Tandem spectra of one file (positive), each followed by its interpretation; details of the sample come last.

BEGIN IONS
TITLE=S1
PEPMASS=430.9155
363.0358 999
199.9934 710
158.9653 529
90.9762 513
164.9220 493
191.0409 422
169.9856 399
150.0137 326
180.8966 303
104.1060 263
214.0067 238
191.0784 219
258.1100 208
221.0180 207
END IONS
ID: Likely inorganic or metal-containing ion. This scan alone may not settle the call. RT = 0.6 min

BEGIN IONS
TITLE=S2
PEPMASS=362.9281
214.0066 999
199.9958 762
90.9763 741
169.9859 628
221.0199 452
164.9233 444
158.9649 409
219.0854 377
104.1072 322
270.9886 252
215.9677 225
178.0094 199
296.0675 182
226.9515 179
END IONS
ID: Reads as salt cluster ion (C5H5O10Na6+). This scan alone may not settle the call. RT = 0.6 min

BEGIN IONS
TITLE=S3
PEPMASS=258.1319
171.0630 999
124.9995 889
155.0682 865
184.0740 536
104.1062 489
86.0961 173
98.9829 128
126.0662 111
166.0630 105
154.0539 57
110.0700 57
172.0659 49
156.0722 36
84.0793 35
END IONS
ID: By mass alone: 104.1062 C5H14NO+, 86.0961 C5H12N+. Often a marker: 104.1062 (choline); isomers are possible. No formula scored well. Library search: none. RT = 0.6 min

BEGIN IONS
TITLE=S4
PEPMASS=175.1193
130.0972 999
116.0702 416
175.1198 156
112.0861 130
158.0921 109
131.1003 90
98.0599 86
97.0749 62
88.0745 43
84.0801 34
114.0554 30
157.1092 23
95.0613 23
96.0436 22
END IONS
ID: Likely Arginine, NC(N)=NCCCC(N)C(=O)O (C6H14N4O2, [M+H]+). RT = 0.7 min.
Chance of each structure for C6H14N4O2 [M+H]+: Arginine, NC(N)=NCCCC(N)C(=O)O: 0.90; something else: 0.10
Assigned peaks: 98.0599 C5H8NO+ loss of CH7N3O; 112.0861 C5H10N3+ loss of CH5NO2; 116.0702 C5H10NO2+ loss of CH5N3; 130.0972 C5H12N3O+ loss of CH3NO; 158.0921 C6H12N3O2+ loss of NH3; 175.1198 C6H15N4O2+ (precursor)

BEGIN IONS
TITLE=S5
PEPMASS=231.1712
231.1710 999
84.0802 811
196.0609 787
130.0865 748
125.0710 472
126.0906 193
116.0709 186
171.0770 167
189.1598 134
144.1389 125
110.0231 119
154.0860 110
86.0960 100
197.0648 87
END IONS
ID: Ion formula probably C11H23N2O3+. RT = 0.8 min.
Chance of each structure for C11H23N2O3 [M]+: (5-acetamido-5-carboxypentyl)-trimethylazanium, CC(=O)NC(CCCC[N+](C)(C)C)C(=O)O: 0.45; something else: 0.55
Assigned peaks: 84.0802 C5H10N+; 86.0960 C5H12N+; 110.0231 C5H4NO2+; 116.0709 C5H10NO2+; 125.0710 C6H9N2O+; 126.0906 C7H12NO+; 130.0865 C6H12NO2+; 144.1389 C8H18NO+ loss of C3H5NO2; 154.0860 C8H12NO2+ loss of C3H11NO; 189.1598 C9H21N2O2+ loss of C2H2O; 231.1710 C11H23N2O3+ (precursor)

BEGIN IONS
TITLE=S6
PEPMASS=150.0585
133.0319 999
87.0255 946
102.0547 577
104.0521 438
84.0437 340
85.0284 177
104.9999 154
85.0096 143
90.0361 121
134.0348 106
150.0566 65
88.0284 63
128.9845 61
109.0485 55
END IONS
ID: [M+H]+ of C5H11NO2S; best candidate, uncertain: Methionine, CSCCC(N)C(=O)O. Class: Carboxylic acids and derivatives. RT = 0.8 min.
Chance of each structure for C5H11NO2S [M+H]+: Methionine, CSCCC(N)C(=O)O: 0.62; something else: 0.38
Assigned peaks: 84.0437 C4H6NO+ loss of CH6OS; 85.0284 C4H5O2+ loss of CH7NS; 87.0255 C4H7S+ loss of CH5NO2; 102.0547 C4H8NO2+ loss of CH4S; 104.0521 C4H10NS+ loss of CH2O2; 104.9999 C3H5O2S+ loss of C2H7N; 133.0319 C5H9O2S+ loss of NH3; 150.0566 C5H12NO2S+ (precursor)

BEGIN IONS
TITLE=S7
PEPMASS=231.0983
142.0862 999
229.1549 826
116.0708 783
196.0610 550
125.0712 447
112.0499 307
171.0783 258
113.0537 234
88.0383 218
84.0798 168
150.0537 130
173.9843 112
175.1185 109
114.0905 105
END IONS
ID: [M+H]+ of C9H14N2O5; a weak lead is Aspartyl-proline, NC(CC(=O)O)C(=O)N1CCCC1C(=O)O or something close to it. RT = 0.8 min.
Chance of each structure for C9H14N2O5 [M+H]+: Aspartyl-proline, NC(CC(=O)O)C(=O)N1CCCC1C(=O)O: 0.60; something else: 0.40
Assigned peaks: 84.0798 C5H10N+; 114.0905 C6H12NO+; 116.0708 C5H10NO2+; 125.0712 C6H9N2O+; 142.0862 C7H12NO2+ loss of C2H3NO3; 196.0610 C9H10NO4+ loss of H2O + NH3

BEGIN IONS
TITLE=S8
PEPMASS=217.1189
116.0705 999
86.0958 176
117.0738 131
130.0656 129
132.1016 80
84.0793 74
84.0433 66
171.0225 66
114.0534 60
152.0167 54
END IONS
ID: Likely formula C9H16N2O4 ([M+H]+, ion C9H17N2O4+). RT = 0.9 min.
Assigned peaks: 86.0958 C5H12N+; 116.0705 C5H10NO2+; 132.1016 C6H14NO2+ loss of C3H3NO2

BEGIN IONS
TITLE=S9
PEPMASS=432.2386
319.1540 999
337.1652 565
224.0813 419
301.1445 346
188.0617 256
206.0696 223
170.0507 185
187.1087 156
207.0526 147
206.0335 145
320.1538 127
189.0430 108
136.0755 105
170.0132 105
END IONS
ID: No formula scored well. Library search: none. RT = 1.0 min

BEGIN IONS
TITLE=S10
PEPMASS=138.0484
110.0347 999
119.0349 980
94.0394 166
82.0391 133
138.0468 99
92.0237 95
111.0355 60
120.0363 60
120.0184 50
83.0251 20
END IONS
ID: No formula scored well. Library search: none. RT = 1.1 min

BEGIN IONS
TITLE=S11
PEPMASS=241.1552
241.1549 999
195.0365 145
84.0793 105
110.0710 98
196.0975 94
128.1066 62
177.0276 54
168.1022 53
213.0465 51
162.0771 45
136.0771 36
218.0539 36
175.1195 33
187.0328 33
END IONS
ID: Composition C12H21N2O3+; not identified further. This scan alone may not settle the call. RT = 1.1 min

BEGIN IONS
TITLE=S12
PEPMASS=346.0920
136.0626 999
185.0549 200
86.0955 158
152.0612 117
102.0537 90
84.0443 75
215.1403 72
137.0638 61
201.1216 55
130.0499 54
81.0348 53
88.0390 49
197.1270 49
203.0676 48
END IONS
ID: Likely formula C11H16N5O6P ([M+H]+, ion C11H17N5O6P+). This scan alone may not settle the call. RT = 1.2 min.
Chance of each structure for C11H16N5O6P [M+H]+: COC1CC(n2cnc3c(N)ncnc32)OC1COP(=O)(O)O: 0.13; COP(=O)(O)OCC1OC(n2cnc3c(N)ncnc32)CC1O: 0.10; something else: 0.77
Assigned peaks: 84.0443 C4H6NO+; 86.0955 C5H12N+; 88.0390 C3H6NO2+; 130.0499 C5H8NO3+

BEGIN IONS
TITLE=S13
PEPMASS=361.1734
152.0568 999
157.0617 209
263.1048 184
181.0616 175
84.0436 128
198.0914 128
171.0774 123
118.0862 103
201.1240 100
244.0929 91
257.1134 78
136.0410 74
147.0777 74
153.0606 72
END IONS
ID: Ion formula probably C14H25N4O7+. This scan alone may not settle the call. RT = 1.2 min

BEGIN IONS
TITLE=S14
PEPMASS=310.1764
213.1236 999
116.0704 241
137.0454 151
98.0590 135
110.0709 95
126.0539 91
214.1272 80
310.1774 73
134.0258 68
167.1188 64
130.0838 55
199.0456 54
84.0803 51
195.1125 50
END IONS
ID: [M+H]+ of C15H23N3O4; a weak lead is Pro-Pro-Pro, O=C(O)C1CCCN1C(=O)C1CCCN1C(=O)C1CCCN1 or something close to it. Class: Polypeptides. RT = 1.3 min.
Chance of each structure for C15H23N3O4 [M+H]+: Pro-Pro-Pro, O=C(O)C1CCCN1C(=O)C1CCCN1C(=O)C1CCCN1: 0.61; something else: 0.39
Assigned peaks: 84.0803 C5H10N+; 98.0590 C5H8NO+; 110.0709 C5H8N3+; 116.0704 C5H10NO2+; 167.1188 C9H15N2O+; 195.1125 C10H15N2O2+; 213.1236 C10H17N2O3+ loss of C5H7NO; 310.1774 C15H24N3O4+ (precursor)

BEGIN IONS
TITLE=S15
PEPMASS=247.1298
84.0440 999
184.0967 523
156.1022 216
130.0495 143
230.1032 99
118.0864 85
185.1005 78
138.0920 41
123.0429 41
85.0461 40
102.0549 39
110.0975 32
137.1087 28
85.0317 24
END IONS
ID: [M+H]+ of C10H18N2O5; best candidate, uncertain: gamma-glutamylvaline, CC(C)C(NC(=O)CCC(N)C(=O)O)C(=O)O. RT = 1.3 min.
Chance of each structure for C10H18N2O5 [M+H]+: gamma-glutamylvaline, CC(C)C(NC(=O)CCC(N)C(=O)O)C(=O)O: 0.55; 2-amino-5-[[(1S)-1-carboxybutyl]amino]-5-oxopentanoic acid, CCCC(NC(=O)CCC(N)C(=O)O)C(=O)O: 0.04; H-glu-val-oh, CC(C)C(NC(=O)C(N)CCC(=O)O)C(=O)O: 0.03; something else: 0.38
Assigned peaks: 84.0440 C4H6NO+; 118.0864 C5H12NO2+; 130.0495 C5H8NO3+; 138.0920 C8H12NO+; 156.1022 C8H14NO2+ loss of C2H5NO3; 184.0967 C9H14NO3+ loss of CH5NO2; 230.1032 C10H16NO5+ loss of NH3

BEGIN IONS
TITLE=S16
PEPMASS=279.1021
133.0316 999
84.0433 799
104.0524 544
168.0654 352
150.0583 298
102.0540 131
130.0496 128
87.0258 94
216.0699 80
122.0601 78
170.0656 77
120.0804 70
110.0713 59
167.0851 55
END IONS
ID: Likely gamma-Glutamylmethionine, CSCCC(NC(=O)CCC(N)C(=O)O)C(=O)O (C10H18N2O5S, [M+H]+). RT = 1.4 min.
Chance of each structure for C10H18N2O5S [M+H]+: gamma-Glutamylmethionine, CSCCC(NC(=O)CCC(N)C(=O)O)C(=O)O: 0.78; something else: 0.22
Assigned peaks: 87.0258 C4H7S+; 102.0540 C4H8NO2+; 104.0524 C4H10NS+; 120.0804 C8H10N+; 122.0601 C7H8NO+; 130.0496 C5H8NO3+; 133.0316 C5H9O2S+; 150.0583 C5H12NO2S+; 167.0851 C5H15N2O2S+; 168.0654 C8H10NO3+; 216.0699 C9H14NO3S+ loss of CH5NO2

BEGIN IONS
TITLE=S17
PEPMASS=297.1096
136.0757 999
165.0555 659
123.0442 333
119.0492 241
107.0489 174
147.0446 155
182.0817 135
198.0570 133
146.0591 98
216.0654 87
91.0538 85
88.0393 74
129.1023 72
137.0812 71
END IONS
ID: Likely Aspartyltyrosine, NC(CC(=O)O)C(=O)NC(Cc1ccc(O)cc1)C(=O)O or a close isomer (C13H16N2O6, [M+H]+). Class: Carboxylic acids and derivatives. RT = 1.4 min.
Chance of each structure for C13H16N2O6 [M+H]+: Aspartyltyrosine, NC(CC(=O)O)C(=O)NC(Cc1ccc(O)cc1)C(=O)O: 0.70; NC(CC(=O)NC(Cc1ccc(O)cc1)C(=O)O)C(=O)O: 0.03; something else: 0.27
Assigned peaks: 88.0393 C3H6NO2+; 91.0538 C7H7+; 107.0489 C7H7O+; 119.0492 C8H7O+; 123.0442 C7H7O2+; 129.1023 C6H13N2O+; 136.0757 C8H10NO+; 146.0591 C9H8NO+; 147.0446 C9H7O2+; 165.0555 C9H9O3+; 182.0817 C9H12NO3+; 216.0654 C12H10NO3+ loss of CH7NO3

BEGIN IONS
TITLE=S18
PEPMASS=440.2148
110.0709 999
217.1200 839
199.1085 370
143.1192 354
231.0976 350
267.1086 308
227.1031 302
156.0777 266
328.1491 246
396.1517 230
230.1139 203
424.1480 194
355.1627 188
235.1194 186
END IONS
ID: By mass alone: 110.0709 C5H8N3+. Often a marker: 110.0709 (histidine immonium); isomers are possible. No formula scored well. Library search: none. RT = 3.0 min

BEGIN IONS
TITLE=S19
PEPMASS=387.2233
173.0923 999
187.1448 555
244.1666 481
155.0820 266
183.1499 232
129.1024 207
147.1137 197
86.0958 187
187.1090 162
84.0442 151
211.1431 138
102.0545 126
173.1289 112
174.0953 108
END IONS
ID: Likely formula C17H30N4O6 ([M+H]+, ion C17H31N4O6+). This scan alone may not settle the call. RT = 3.2 min.
Assigned peaks: 84.0442 C4H6NO+; 86.0958 C5H12N+; 102.0545 C4H8NO2+; 129.1024 C6H13N2O+; 147.1137 C6H15N2O2+; 155.0820 C7H11N2O2+; 173.0923 C7H13N2O3+; 173.1289 C8H17N2O2+; 183.1499 C10H19N2O+; 187.1448 C9H19N2O2+; 211.1431 C11H19N2O2+

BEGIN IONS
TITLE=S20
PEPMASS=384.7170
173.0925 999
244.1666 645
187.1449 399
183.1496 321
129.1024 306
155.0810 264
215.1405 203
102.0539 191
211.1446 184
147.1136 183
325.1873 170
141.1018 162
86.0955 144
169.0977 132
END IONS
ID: By mass alone: 129.1024 C6H13N2O+, 86.0955 C5H12N+. No formula scored well. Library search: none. RT = 3.3 min

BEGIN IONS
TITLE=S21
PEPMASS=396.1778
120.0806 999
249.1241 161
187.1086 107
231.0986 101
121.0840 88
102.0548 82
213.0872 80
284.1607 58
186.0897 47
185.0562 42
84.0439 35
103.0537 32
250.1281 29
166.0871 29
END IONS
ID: [M+H]+ of C18H25N3O7; a weak lead is Phe-Glu-Thr, CC(O)C(NC(=O)C(CCC(=O)O)NC(=O)C(N)Cc1ccccc1)C(=O)O or something close to it. RT = 3.3 min.
Chance of each structure for C18H25N3O7 [M+H]+: Phe-Glu-Thr, CC(O)C(NC(=O)C(CCC(=O)O)NC(=O)C(N)Cc1ccccc1)C(=O)O: 0.40; Glu-Phe-Thr, CC(O)C(NC(=O)C(Cc1ccccc1)NC(=O)C(N)CCC(=O)O)C(=O)O: 0.20; something else: 0.40
Assigned peaks: 102.0548 C4H8NO2+; 120.0806 C8H10N+; 185.0562 C7H9N2O4+; 187.1086 C8H15N2O3+; 213.0872 C9H13N2O4+; 231.0986 C9H15N2O5+; 249.1241 C13H17N2O3+; 284.1607 C13H22N3O4+

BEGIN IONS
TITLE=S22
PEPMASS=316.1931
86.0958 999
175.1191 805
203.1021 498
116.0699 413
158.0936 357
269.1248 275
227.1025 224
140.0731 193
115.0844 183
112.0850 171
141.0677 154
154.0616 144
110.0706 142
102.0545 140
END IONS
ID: By mass alone: 116.0699 C5H10NO2+, 110.0706 C5H8N3+, 102.0545 C4H8NO2+, 86.0958 C5H12N+. Often a marker: 86.0958 (leucine or isoleucine immonium); isomers are possible. No formula scored well. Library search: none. RT = 3.3 min

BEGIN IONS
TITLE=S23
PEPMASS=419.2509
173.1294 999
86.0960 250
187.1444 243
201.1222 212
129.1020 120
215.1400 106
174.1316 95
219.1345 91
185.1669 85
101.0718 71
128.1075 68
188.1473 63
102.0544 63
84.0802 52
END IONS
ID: Likely formula C18H34N4O7 ([M+H]+, ion C18H35N4O7+). RT = 3.3 min.
Assigned peaks: 84.0802 C5H10N+; 86.0960 C5H12N+; 101.0718 C4H9N2O+; 102.0544 C4H8NO2+; 128.1075 C7H14NO+; 129.1020 C6H13N2O+; 173.1294 C8H17N2O2+; 187.1444 C9H19N2O2+; 201.1222 C9H17N2O3+; 215.1400 C10H19N2O3+; 219.1345 C9H19N2O4+

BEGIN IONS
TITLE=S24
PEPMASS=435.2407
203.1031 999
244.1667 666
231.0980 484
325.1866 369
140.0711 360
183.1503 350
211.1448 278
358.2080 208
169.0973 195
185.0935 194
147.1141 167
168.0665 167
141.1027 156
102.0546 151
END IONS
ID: Reads as magnesium adduct ion (MgC15H38N3O8Na+). RT = 3.3 min

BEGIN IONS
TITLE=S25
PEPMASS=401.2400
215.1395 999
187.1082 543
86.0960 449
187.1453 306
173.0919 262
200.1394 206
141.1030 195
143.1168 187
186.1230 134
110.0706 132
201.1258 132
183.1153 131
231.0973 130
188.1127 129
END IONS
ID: Ion formula probably C18H33N4O6+. RT = 3.3 min.
Assigned peaks: 86.0960 C5H12N+; 110.0706 C5H8N3+; 141.1030 C7H13N2O+; 173.0919 C7H13N2O3+; 186.1230 C8H16N3O2+; 187.1082 C8H15N2O3+; 200.1394 C9H18N3O2+; 201.1258 C12H15N3+•; 215.1395 C10H19N2O3+; 231.0973 C9H15N2O5+

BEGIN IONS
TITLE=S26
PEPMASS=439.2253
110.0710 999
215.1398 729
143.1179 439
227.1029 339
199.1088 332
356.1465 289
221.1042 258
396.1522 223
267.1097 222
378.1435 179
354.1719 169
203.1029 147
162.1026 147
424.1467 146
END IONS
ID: By mass alone: 110.0710 C5H8N3+. Often a marker: 110.0710 (histidine immonium); isomers are possible. No formula scored well. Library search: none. RT = 3.3 min

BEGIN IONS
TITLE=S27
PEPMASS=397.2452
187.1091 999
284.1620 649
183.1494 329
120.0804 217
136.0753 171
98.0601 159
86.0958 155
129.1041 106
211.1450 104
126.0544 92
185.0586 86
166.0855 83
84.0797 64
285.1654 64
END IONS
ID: Likely formula C19H32N4O5 ([M+H]+, ion C19H33N4O5+). Class: Polypeptides. RT = 3.3 min.
Chance of each structure for C19H32N4O5 [M+H]+: CCC(C)C(N)C(=O)N1CCCC1C(=O)N1CCCC1C(=O)NC(C)C(=O)O (in silico): 0.09; CC(C)CC(N)C(=O)N1CCCC1C(=O)N1CCCC1C(=O)NC(C)C(=O)O (in silico): 0.08; something else: 0.83
Assigned peaks: 86.0958 C5H12N+; 98.0601 C5H8NO+; 120.0804 C8H10N+; 126.0544 C6H8NO2+; 136.0753 C8H10NO+; 166.0855 C9H12NO2+; 183.1494 C10H19N2O+; 211.1450 C11H19N2O2+

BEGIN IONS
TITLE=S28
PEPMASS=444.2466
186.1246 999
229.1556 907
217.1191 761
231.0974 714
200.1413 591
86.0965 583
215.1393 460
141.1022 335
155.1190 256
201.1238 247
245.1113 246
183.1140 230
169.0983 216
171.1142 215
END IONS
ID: By mass alone: 86.0965 C5H12N+. Often a marker: 86.0965 (leucine or isoleucine immonium); isomers are possible. No formula scored well. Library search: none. RT = 3.4 min

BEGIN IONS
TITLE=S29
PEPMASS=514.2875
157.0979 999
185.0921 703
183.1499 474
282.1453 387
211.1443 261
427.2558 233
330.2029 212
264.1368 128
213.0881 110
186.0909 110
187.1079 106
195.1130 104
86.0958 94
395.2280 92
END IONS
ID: Likely formula C23H39N5O8 ([M+H]+, ion C23H40N5O8+). RT = 3.4 min.
Chance of each structure for C23H39N5O8 [M+H]+: CCC(C)C(NC(=O)C1CCCN1C(=O)C1CCCN1C(=O)C(N)CO)C(=O)NC(C(=O)O)C(C)O (in silico): 0.10; CC(C)CC(NC(=O)C1CCCN1C(=O)C1CCCN1C(=O)C(N)CO)C(=O)NC(C(=O)O)C(C)O (in silico): 0.06; something else: 0.84
Assigned peaks: 86.0958 C5H12N+; 157.0979 C7H13N2O2+; 183.1499 C10H19N2O+; 185.0921 C8H13N2O3+; 186.0909 C12H12NO+; 187.1079 C8H15N2O3+; 195.1130 C10H15N2O2+; 211.1443 C11H19N2O2+; 213.0881 C9H13N2O4+; 282.1453 C13H20N3O4+; 330.2029 C15H28N3O5+; 395.2280 C19H31N4O5+; 427.2558 C20H35N4O6+ loss of C3H5NO2

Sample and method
Source: Kyphosus hawaiiensis
Instrument: maXis
Preparation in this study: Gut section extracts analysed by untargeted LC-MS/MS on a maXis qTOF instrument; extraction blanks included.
Setting: farmed
Material: gut (foregut or midgut)
Treatment: Sargassum diet
Data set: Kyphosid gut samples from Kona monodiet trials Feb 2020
